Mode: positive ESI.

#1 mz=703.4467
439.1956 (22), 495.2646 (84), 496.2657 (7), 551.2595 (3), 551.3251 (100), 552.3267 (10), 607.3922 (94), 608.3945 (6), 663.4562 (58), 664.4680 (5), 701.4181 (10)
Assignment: Best ion formula, uncertain: C42H65NaO5P+. Estimated probability 0.87. RT = 8.5 min.
Peak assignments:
- 607.3922 C38H56O4P+ (C4H9NaO lost)
- 551.3251 C32H49NaO4P+

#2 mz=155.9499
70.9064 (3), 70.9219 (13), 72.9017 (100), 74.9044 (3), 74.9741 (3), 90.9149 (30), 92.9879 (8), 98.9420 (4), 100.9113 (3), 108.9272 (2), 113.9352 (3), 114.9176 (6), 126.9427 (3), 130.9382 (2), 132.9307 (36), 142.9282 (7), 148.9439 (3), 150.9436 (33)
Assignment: Reads as inorganic or metal-containing ion. Estimated probability 0.80. RT = 9.5 min

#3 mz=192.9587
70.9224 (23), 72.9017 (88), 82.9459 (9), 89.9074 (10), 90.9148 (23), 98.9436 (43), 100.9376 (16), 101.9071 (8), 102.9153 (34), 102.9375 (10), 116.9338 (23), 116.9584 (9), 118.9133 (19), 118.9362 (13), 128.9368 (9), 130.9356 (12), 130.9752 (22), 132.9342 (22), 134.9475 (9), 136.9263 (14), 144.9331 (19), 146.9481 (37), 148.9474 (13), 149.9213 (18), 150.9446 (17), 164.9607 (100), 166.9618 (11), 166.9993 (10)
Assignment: Reads as inorganic or metal-containing ion. Estimated probability 0.80. RT = 9.5 min

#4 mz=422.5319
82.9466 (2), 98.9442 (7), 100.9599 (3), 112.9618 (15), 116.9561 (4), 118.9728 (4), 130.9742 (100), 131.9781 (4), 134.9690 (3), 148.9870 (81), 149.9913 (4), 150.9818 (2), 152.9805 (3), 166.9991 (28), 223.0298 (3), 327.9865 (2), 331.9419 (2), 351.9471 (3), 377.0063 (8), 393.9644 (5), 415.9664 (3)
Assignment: Reads as inorganic or metal-containing ion. Estimated probability 0.80. RT = 9.7 min

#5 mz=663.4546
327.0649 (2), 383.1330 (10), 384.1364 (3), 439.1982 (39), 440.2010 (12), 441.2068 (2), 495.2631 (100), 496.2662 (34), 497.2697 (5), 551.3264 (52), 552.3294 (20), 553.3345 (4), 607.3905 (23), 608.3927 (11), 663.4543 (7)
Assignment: The ion is C42H64O4P+. A better scan would help confirm this. RT = 8.4 min

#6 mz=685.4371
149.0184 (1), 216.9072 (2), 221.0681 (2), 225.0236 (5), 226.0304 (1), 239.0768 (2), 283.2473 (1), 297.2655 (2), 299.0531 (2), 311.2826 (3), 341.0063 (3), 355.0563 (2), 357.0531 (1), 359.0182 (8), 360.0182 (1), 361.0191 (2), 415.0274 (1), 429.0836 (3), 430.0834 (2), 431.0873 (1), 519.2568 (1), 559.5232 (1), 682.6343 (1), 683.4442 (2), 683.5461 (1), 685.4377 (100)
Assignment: Best ion formula, uncertain: C42H63NaO4P+. This ion alone may not settle the call. RT = 8.8 min

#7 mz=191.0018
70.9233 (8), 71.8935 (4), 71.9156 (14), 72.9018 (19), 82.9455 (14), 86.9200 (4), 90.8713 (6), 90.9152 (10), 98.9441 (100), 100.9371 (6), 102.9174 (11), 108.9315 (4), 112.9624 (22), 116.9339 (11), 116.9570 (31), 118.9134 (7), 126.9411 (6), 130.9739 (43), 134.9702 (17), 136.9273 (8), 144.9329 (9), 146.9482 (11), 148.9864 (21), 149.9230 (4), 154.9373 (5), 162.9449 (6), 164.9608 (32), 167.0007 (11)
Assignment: Reads as inorganic or metal-containing ion. Estimated probability 0.80. RT = 9.5 min

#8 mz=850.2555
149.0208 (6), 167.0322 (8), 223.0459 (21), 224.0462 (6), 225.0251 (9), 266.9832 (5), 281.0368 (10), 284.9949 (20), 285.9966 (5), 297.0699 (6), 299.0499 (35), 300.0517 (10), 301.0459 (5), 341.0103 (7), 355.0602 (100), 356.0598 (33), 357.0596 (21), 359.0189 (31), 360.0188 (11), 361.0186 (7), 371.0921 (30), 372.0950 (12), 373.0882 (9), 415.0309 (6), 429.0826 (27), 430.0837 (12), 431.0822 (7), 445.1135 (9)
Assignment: Best ion formula, uncertain: C42H44NO18+. This ion alone may not settle the call. Estimated probability 0.78. RT = 7.6 min.
Peak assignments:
- 445.1135 C22H21O10+
- 431.0822 C17H19O13+
- 429.0826 C21H17O10+
- 415.0309 C19H11O11+
- 371.0921 C23H15O5+
- 361.0186 C16H9O10+
- 360.0188 C12H10NO12+
- 357.0596 C18H13O8+
- 266.9832 C3H7O14+
- 225.0251 C6H9O9+

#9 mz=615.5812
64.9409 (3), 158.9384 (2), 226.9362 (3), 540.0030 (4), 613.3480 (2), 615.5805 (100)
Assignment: Reads as inorganic or metal-containing ion. Estimated probability 0.80. RT = 8.9 min

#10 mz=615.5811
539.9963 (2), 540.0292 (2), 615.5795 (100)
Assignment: Reads as inorganic or metal-containing ion. A better scan would help confirm this. Estimated probability 0.78. RT = 8.9 min

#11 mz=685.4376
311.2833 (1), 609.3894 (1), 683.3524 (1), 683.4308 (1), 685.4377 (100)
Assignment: The ion is C42H63NaO4P+. This ion alone may not settle the call. RT = 8.2 min

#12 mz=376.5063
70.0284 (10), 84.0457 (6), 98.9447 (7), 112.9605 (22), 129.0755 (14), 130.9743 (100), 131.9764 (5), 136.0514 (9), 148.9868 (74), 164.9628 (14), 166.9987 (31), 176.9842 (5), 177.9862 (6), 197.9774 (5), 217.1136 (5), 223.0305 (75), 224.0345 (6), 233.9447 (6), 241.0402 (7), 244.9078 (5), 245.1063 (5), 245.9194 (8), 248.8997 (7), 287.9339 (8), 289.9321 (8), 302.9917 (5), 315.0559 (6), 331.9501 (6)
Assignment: Reads as inorganic or metal-containing ion. A better scan would help confirm this. Estimated probability 0.76. RT = 9.6 min

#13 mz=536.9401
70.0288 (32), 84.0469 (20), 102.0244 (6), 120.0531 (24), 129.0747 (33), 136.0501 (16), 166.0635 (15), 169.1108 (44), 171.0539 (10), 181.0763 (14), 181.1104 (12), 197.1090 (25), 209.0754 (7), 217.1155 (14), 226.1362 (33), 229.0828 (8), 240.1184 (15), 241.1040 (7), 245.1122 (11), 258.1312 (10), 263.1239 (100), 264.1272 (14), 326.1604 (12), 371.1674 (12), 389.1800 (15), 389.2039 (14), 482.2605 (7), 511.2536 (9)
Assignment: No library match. No confident formula. Fragments with one fitting formula: 136.0501 C6H6N3O+, 70.0288 C3H4NO+. RT = 9.4 min

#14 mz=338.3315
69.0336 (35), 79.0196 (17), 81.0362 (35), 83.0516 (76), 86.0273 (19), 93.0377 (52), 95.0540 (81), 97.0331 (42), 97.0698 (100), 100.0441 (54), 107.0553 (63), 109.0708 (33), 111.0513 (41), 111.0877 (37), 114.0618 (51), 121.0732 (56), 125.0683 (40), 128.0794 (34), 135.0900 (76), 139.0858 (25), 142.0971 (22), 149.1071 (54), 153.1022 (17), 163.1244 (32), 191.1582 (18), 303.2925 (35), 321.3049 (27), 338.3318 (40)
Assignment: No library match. No confident formula. Precursor loses NH3 to 321.3049. Fragments with one fitting formula: 69.0336 C4H5O+. RT = 6.8 min

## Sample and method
Species: Staphylococcus sp.
Mass spectrometer: impact HD
Run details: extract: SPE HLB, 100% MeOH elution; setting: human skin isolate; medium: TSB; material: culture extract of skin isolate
Study: Human Skin Microbiome Isolates
Keywords: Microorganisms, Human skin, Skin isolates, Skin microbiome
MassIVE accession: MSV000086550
